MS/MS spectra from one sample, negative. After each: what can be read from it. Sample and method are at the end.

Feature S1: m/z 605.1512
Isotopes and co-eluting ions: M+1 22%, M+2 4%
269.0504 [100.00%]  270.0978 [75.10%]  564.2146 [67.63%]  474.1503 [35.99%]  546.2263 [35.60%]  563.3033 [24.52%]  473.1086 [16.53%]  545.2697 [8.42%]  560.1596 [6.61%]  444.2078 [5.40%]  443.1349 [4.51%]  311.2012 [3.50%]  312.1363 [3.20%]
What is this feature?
The ion is C28H29O15-. A better scan would help confirm this. It comes off at 80.0 min. Collision energy 35.

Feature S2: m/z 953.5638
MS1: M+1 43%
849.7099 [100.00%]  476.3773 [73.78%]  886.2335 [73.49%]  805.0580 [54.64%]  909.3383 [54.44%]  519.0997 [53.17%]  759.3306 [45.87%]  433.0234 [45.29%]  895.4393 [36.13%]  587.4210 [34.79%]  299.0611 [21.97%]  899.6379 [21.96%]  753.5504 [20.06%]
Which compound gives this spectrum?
Tentative composition C46H87N2O14P2-. This ion alone may not settle the call. Much of the strong signal is not assigned to this ion. It comes off at 79.7 min. Collision energy 35.

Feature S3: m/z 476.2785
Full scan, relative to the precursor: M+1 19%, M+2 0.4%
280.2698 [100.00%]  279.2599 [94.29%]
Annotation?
Tentative composition C23H43NO7P-. A better scan would help confirm this. It comes off at 79.5 min. Collision energy 35.

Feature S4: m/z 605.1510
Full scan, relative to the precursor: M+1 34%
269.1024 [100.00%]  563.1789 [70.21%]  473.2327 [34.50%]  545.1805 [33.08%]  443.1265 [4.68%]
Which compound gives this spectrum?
The ion is C28H29O15-. A better scan would help confirm this. Much of the strong signal is not assigned to this ion. It comes off at 79.9 min. Collision energy 35.

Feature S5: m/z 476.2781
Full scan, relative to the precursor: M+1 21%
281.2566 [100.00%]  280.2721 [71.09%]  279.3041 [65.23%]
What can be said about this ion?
Tentative composition C23H43NO7P-. A better scan would help confirm this. It comes off at 79.6 min. Collision energy 35.

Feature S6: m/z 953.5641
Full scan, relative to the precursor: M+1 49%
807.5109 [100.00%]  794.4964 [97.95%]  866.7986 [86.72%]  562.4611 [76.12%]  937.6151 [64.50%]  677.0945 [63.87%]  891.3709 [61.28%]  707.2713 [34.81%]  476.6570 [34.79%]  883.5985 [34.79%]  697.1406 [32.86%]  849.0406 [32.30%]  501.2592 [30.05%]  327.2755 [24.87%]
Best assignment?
Tentative composition C46H87N2O14P2-. This ion alone may not settle the call. Much of the strong signal is not assigned to this ion. It comes off at 79.6 min. Collision energy 35.

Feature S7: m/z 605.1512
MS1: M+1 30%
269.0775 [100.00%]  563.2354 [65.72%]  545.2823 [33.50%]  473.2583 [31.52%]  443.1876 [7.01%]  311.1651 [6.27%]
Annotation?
Tentative composition C28H29O15-. A better scan would help confirm this. Much of the strong signal is not assigned to this ion. It comes off at 79.4 min. Collision energy 35.

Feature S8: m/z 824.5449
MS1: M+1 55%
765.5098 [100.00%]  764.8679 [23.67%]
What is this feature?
Probably PC 36:5, C44H78NO8P, as [M+HCOO]-. Confidence 0.72. It comes off at 79.7 min. Collision energy 35.

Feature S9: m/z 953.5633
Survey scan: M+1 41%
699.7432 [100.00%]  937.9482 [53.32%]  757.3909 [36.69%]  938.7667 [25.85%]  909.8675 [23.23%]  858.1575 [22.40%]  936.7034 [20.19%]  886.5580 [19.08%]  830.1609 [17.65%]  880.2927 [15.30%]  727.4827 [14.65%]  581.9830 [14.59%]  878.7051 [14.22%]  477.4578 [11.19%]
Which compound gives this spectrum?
Tentative composition C46H87N2O14P2-. This ion alone may not settle the call. Much of the strong signal is not assigned to this ion. It comes off at 79.8 min. Collision energy 35.

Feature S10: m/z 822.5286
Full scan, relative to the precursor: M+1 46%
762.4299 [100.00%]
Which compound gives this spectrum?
Tentative composition C45H77NO10P-. Much of the strong signal is not assigned to this ion. It comes off at 79.9 min. Collision energy 35.

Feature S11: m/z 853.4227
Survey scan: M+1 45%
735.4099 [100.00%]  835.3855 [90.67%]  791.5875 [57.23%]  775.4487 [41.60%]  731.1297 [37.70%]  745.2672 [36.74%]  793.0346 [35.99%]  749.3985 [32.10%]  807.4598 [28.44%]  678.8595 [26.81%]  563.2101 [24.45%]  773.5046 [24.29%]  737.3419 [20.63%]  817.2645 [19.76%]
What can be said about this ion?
Tentative composition C43H65O17-. A better scan would help confirm this. Much of the strong signal is not assigned to this ion. It comes off at 79.6 min. Collision energy 35.

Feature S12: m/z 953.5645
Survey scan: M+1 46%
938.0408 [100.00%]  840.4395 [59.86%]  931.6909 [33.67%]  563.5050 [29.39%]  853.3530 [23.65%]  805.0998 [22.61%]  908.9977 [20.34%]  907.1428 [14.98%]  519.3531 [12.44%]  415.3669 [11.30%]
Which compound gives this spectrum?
Tentative composition C46H87N2O14P2-. This ion alone may not settle the call. Much of the strong signal is not assigned to this ion. It comes off at 79.6 min. Collision energy 35.

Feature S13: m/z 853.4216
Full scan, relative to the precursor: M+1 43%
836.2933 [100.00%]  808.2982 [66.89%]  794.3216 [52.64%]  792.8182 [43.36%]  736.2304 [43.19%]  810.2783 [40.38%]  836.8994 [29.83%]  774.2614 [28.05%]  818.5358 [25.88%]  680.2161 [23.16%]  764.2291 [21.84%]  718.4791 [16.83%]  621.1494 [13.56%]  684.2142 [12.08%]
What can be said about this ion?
Tentative composition C43H65O17-. Much of the strong signal is not assigned to this ion. It comes off at 80.0 min. Collision energy 35.

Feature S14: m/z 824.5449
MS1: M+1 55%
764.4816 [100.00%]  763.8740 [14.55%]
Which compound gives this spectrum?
Tentative composition C45H79NO10P-. A better scan would help confirm this. It comes off at 79.7 min. Collision energy 35.

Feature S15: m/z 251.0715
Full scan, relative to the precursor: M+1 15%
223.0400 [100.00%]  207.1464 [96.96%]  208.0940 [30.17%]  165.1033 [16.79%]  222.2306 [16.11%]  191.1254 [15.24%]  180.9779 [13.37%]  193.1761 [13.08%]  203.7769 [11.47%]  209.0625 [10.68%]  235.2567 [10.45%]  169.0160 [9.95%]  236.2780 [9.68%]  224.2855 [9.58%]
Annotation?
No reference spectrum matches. No formula scored well. Losses from the precursor: C2H4 to 223.0400. It comes off at 79.8 min. Collision energy 35.

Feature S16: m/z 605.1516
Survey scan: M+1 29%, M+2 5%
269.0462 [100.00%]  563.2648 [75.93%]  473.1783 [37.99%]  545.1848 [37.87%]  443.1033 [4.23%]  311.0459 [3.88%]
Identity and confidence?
Tentative composition C28H29O15-. It comes off at 79.3 min. Collision energy 35.

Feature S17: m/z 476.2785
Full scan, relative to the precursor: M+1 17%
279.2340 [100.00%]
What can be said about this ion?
Tentative composition C23H43NO7P-. Confidence 0.66. It comes off at 79.4 min. Collision energy 35.

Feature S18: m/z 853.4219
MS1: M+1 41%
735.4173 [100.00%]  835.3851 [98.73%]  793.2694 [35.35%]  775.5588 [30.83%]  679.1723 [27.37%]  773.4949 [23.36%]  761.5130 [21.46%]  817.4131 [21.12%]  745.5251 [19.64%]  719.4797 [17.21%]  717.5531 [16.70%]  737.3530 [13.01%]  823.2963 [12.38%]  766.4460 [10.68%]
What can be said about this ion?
Tentative composition C43H65O17-. Much of the strong signal is not assigned to this ion. It comes off at 79.6 min. Collision energy 35.

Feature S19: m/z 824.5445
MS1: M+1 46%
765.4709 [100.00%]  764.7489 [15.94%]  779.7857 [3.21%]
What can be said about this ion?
A weak lead: PC 36:5, C44H78NO8P, [M+HCOO]-. Confidence 0.55. It comes off at 79.8 min. Collision energy 35.

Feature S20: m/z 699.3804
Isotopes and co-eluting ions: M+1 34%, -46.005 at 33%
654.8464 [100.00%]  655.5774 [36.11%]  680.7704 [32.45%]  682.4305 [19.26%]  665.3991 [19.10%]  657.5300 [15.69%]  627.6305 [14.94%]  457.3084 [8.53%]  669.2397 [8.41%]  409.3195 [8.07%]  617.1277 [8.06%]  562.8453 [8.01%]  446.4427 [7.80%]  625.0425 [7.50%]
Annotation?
Tentative composition C32H59O16-. Much of the strong signal is not assigned to this ion. It comes off at 79.4 min. Collision energy 35.

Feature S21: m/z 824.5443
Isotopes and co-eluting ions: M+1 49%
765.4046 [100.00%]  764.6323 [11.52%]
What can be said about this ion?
Tentative composition C45H79NO10P-. Much of the strong signal is not assigned to this ion. It comes off at 79.7 min. Collision energy 35.

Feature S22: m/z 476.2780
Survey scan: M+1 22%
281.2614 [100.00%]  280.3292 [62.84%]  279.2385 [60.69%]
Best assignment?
Tentative composition C23H43NO7P-. It comes off at 79.7 min. Collision energy 35.

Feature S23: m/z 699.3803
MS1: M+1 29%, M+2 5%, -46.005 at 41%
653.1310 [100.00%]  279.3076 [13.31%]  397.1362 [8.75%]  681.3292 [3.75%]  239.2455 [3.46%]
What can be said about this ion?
Tentative composition C32H59O16-. Much of the strong signal is not assigned to this ion. It comes off at 79.9 min. Collision energy 35.

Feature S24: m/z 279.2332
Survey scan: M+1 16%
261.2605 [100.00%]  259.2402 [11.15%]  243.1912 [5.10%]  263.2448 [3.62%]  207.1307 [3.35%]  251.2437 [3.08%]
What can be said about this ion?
Tentative composition C18H31O2-. Much of the strong signal is not assigned to this ion. It comes off at 79.6 min. Collision energy 35.

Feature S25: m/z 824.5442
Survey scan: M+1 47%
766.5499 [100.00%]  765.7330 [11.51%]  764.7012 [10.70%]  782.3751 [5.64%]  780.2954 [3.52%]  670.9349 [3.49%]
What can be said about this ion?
Tentative composition C45H79NO10P-. It comes off at 80.0 min. Collision energy 35.

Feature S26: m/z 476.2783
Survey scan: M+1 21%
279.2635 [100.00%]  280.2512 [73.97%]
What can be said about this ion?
Tentative composition C23H43NO7P-. A better scan would help confirm this. It comes off at 79.5 min. Collision energy 35.

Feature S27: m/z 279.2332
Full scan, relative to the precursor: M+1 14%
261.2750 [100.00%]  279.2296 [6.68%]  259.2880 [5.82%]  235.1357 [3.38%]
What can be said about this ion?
Tentative composition C18H31O2-. Possibly formed in the source. Much of the strong signal is not assigned to this ion. It comes off at 79.5 min. Collision energy 35.

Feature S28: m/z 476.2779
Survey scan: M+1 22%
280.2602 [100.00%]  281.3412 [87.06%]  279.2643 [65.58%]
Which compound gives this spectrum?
Tentative composition C23H43NO7P-. A better scan would help confirm this. It comes off at 79.7 min. Collision energy 35.

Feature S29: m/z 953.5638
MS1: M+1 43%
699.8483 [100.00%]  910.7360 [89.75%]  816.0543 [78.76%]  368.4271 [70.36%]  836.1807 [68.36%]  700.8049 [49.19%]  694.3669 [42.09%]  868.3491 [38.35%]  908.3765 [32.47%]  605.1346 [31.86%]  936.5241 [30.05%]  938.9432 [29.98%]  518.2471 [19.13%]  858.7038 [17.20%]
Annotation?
Tentative composition C46H87N2O14P2-. This ion alone may not settle the call. Much of the strong signal is not assigned to this ion. It comes off at 79.7 min. Collision energy 35.

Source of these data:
Listed for the study as a whole: Petroselinum crispum, blank sample
MS platform: LTQ-FT (Thermo Fisher Scientific)
This injection: organism: Petroselinum crispum; cultivar: Paramount; tissue: shoot
Title: LC-MS analysis of parsley
